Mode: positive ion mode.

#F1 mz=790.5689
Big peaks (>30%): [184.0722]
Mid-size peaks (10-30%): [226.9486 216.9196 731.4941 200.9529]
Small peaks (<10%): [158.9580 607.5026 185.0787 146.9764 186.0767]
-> Best ion formula, uncertain: C46H81NO7P+. Class: Glycerophospholipids. Confidence 0.59. Eluted at 543 s.
Assigned peaks: 184.0722 C5H15NO4P+ | 731.4941 C43H72O7P+ (C3H9N lost)

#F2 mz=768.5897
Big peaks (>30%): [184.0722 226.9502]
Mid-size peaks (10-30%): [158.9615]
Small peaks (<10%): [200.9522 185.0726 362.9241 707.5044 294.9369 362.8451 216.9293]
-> Ion formula C44H83NO7P+; adduct and structure open. Class: Glycerophospholipids. A better scan would help confirm this. Confidence 0.94. Eluted at 549 s.
Assigned peaks: 184.0722 C5H15NO4P+

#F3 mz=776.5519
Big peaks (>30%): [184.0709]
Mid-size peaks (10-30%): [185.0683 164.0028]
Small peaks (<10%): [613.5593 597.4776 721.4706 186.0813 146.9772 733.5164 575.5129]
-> Ion formula C45H79NO7P+; adduct and structure open. A better scan would help confirm this. Eluted at 473 s.

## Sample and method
MS platform: maXis
Sample metadata: run type: blank; method: positive mode LC-MS/MS, maXis
Data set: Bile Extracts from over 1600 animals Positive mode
